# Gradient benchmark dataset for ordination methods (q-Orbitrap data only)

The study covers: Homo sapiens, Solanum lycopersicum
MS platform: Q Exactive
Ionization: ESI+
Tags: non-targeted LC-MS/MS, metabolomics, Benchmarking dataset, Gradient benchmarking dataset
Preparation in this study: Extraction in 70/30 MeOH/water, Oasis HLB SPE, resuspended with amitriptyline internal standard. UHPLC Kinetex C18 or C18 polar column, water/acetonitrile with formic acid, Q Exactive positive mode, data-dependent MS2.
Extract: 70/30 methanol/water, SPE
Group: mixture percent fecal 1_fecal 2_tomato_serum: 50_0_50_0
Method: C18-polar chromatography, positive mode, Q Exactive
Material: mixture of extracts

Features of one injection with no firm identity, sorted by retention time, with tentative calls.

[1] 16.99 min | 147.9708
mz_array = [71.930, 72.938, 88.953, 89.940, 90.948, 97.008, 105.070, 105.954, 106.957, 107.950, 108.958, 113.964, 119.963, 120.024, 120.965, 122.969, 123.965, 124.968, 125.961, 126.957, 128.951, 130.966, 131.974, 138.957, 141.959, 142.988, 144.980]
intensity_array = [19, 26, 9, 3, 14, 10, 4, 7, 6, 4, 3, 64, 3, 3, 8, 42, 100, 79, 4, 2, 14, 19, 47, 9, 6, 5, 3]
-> Reads as inorganic or metal-containing ion. Estimated probability 0.80.

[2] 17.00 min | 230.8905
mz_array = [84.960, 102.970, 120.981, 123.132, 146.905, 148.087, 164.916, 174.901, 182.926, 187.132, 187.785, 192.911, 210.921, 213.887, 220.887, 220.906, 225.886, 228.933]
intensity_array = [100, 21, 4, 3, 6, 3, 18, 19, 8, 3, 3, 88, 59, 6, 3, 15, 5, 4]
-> Reads as inorganic or metal-containing ion. Estimated probability 0.80.

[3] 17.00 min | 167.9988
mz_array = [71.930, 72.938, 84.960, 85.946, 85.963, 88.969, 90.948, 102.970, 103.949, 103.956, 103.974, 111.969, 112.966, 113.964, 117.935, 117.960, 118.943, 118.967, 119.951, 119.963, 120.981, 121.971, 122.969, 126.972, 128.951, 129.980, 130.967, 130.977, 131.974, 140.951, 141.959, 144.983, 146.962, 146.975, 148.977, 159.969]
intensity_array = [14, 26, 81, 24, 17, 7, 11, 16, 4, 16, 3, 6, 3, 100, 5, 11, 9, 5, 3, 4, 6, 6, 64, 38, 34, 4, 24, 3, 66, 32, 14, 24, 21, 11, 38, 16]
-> Reads as inorganic or metal-containing ion. Estimated probability 0.80.

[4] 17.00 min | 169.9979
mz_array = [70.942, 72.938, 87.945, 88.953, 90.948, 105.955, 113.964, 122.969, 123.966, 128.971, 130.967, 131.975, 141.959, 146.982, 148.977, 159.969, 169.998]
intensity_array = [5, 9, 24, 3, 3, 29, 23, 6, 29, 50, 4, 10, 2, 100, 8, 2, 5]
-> Reads as inorganic or metal-containing ion. Estimated probability 0.80.
